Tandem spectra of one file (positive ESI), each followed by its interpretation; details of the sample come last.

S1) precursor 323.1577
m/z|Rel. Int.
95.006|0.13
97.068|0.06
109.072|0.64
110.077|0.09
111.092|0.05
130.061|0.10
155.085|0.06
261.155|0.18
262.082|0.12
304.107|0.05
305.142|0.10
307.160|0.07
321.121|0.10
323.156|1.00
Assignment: Low-mass fragments fit 155.085 C12H11+, 111.092 C6H11N2+. Formula: undetermined. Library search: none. RT = 7.8 min

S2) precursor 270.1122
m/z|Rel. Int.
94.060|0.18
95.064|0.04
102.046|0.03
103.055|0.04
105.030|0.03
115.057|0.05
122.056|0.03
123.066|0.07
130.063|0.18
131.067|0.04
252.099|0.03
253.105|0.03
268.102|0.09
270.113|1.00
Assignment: Ion C16H16NO3+, likely [M+H]+ of C16H15NO3; structure open. RT = 7.7 min

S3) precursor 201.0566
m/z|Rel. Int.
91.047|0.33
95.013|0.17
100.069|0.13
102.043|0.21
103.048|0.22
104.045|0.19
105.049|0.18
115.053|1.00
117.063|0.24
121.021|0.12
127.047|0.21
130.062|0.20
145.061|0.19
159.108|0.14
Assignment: Low-mass fragments fit 95.013 C5H3O2+. Formula: undetermined. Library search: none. RT = 7.8 min

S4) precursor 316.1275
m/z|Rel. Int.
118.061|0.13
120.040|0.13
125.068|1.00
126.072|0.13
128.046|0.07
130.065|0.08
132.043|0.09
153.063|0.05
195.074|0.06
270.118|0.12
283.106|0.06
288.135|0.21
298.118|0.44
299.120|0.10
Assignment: Ion C16H18N3O4+, likely [M+H]+ of C16H17N3O4; structure open. RT = 8.0 min

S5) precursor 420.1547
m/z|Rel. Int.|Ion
98.053|0.04|
114.090|0.20|C6H12NO+
138.125|0.08|
211.135|0.05|
263.089|0.04|C14H15O5+
315.111|0.06|C20H15N2O2+
342.116|0.05|
359.130|0.12|
360.130|0.66|C21H18N3O3+
361.136|0.08|
388.127|1.00|C22H18N3O4+
389.122|0.21|
402.204|0.05|
418.201|0.06|
Assignment: Best ion formula, uncertain: C23H22N3O5+. Confidence 0.58. RT = 8.0 min

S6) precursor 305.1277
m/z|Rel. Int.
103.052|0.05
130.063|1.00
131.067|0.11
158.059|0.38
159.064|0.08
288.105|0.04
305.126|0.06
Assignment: Formula candidates: C11H21N4O4S+, score 0.39. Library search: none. RT = 7.7 min

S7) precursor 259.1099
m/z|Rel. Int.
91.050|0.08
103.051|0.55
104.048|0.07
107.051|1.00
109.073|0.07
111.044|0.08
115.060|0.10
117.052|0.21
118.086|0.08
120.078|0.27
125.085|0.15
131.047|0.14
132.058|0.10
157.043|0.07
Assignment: Low-mass fragments fit 118.086 C5H12NO2+, 111.044 C6H7O2+. Formula: undetermined. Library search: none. RT = 7.9 min

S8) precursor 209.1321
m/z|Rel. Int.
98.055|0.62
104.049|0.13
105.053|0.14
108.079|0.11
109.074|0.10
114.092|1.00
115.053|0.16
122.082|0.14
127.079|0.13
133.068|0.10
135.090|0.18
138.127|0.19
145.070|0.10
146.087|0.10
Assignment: Formula: undetermined. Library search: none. RT = 8.0 min

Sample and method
Organism: Bacteria (unidentified marine isolate)
Instrument: micrOTOF-Q II
Preparation in this study: Cultures in A1 liquid medium extracted with ethyl acetate; reverse phase C18 LC-MS on micrOTOF-Q II, electrospray positive mode.
Insecticidal activity class: C
Medium: A1 liquid medium
Extract: ethyl acetate
Method: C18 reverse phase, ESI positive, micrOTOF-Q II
Material: bacterial culture extract
Dataset: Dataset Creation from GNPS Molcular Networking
